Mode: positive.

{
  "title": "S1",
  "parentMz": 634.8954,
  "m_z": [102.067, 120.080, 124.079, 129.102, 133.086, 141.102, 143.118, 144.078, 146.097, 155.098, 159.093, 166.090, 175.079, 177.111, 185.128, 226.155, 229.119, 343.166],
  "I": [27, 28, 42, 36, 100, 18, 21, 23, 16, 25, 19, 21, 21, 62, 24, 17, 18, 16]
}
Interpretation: Fragments with one fitting formula: 146.097 C10H12N+. Formula: undetermined. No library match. It comes off at 5.1 min.

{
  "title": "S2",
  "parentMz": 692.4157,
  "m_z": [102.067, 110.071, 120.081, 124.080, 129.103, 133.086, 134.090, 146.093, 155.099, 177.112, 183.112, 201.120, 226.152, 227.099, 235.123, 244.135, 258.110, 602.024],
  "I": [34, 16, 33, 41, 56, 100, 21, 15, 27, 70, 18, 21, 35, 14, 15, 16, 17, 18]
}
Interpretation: Formula: undetermined. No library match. It comes off at 5.2 min.

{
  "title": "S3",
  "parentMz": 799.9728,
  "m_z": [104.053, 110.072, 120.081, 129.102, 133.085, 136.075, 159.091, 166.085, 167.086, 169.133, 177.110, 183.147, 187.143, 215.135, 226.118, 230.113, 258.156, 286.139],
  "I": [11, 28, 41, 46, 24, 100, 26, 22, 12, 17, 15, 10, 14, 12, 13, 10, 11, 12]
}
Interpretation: Formula: undetermined. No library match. It comes off at 5.4 min.

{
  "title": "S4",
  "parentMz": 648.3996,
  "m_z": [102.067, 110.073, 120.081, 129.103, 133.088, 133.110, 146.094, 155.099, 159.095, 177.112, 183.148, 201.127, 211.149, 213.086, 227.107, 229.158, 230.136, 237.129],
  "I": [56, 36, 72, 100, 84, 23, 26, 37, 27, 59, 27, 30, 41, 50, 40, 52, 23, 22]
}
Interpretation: Formula: undetermined. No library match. It comes off at 5.1 min.

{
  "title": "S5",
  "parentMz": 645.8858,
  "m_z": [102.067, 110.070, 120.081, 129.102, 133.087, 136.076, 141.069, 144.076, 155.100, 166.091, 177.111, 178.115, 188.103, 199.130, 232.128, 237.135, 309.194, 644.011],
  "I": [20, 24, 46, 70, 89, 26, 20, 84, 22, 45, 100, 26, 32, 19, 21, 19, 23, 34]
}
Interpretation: Formula: undetermined. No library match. It comes off at 5.1 min.

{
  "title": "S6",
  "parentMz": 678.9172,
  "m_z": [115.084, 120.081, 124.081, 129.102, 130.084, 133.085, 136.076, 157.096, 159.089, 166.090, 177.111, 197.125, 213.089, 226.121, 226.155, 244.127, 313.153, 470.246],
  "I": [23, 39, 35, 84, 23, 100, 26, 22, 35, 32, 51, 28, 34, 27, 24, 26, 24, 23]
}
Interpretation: Fragments with one fitting formula: 136.076 C8H10NO+. Formula: undetermined. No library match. It comes off at 5.2 min.

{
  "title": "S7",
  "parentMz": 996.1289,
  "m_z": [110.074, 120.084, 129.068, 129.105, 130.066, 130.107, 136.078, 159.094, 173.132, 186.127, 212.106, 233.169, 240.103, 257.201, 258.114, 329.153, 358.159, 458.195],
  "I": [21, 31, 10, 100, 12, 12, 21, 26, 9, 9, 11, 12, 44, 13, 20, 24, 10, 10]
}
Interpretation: Fragments with one fitting formula: 173.132 C13H17+. Formula: undetermined. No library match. It comes off at 5.3 min.

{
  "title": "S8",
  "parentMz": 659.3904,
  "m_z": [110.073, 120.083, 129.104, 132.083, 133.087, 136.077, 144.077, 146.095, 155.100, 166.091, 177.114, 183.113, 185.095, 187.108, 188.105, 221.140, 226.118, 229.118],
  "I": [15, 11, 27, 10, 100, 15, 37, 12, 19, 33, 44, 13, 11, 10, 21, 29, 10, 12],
  "label": ["", "", "", "", "", "", "C5H10N3O2+", "C10H12N+", "", "", "", "C9H15N2O2+", "C13H13O+", "C8H15N2O3+", "", "", "C10H16N3O3+", ""]
}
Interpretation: Best ion formula, uncertain: C32H51N8O7+. This spectrum alone may not be enough to confirm it. Estimated probability 0.52. It comes off at 5.1 min.
Ranked candidates for C32H50N8O7 [M+H]+: 15% CC(C)CC(NC(=O)C(Cc1cnc[nH]1)NC(=O)C(N)C(C)C)C(=O)N1CCCC1C(=O)N1CCCC1C(=O)N1CCCC1C(=O)O; 85% other

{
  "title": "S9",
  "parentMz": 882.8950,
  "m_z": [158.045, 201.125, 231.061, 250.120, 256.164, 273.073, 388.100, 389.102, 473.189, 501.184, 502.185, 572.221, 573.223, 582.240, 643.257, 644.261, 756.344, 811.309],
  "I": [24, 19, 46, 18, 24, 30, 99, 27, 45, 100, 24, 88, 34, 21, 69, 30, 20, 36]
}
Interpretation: Formula: undetermined. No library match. It comes off at 5.2 min.

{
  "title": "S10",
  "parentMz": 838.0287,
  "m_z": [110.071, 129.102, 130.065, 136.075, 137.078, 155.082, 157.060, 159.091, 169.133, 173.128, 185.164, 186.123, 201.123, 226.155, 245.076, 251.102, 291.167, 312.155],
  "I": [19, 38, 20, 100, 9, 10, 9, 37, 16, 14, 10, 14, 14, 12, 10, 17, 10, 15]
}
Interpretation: Fragments with one fitting formula: 130.065 C9H8N+. Formula: undetermined. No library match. It comes off at 5.4 min.

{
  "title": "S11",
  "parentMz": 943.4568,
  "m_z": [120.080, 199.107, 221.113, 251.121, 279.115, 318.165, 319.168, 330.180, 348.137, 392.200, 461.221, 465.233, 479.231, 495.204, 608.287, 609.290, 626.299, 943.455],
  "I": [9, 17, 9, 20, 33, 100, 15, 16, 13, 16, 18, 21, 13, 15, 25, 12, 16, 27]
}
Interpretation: Best ion formula, uncertain: C45H67N8O12S+. Estimated probability 0.62. It comes off at 5.2 min.

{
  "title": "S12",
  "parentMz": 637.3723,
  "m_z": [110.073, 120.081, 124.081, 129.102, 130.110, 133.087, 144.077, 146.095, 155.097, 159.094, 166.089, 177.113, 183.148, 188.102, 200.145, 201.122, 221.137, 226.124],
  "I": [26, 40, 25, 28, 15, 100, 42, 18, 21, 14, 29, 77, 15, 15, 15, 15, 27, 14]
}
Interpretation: Formula: undetermined. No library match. It comes off at 5.1 min.

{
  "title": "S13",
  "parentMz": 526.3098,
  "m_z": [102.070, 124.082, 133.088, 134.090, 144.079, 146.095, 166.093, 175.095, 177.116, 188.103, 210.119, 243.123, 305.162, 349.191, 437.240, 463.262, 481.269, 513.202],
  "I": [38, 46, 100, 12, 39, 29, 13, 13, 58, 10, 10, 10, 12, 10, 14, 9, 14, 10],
  "label": ["", "", "", "", "", "C10H12N+", "", "C8H15O4+", "", "", "", "C12H19O5+", "", "", "C24H38O5P+ (H11NO4 lost)", "", "", ""]
}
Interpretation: Tentatively the lipid LPS 18:0 (C24H48NO9P, [M+H]+). This spectrum alone may not be enough to confirm it. Estimated probability 0.51. It comes off at 5.4 min.

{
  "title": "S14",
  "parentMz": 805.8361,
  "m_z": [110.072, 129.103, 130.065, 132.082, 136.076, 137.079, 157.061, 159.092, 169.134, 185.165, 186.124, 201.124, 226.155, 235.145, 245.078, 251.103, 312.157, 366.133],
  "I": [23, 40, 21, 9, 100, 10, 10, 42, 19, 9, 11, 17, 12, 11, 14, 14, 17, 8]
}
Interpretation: Fragments with one fitting formula: 169.134 C9H17N2O+, 136.076 C8H10NO+, 130.065 C9H8N+. Formula: undetermined. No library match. It comes off at 5.4 min.

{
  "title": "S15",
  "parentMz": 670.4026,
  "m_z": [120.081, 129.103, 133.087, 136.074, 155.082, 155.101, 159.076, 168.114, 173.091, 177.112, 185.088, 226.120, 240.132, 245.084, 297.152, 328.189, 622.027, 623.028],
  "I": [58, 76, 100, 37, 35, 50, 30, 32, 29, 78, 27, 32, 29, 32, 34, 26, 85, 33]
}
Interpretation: Formula: undetermined. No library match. It comes off at 5.2 min.

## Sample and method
Organism or sample type: Homo sapiens
MS platform: maXis
Study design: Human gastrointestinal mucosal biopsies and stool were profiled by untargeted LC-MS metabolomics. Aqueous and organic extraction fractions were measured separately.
Method: aqueous extract, maXis
Material: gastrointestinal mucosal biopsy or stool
Project: Human dataset
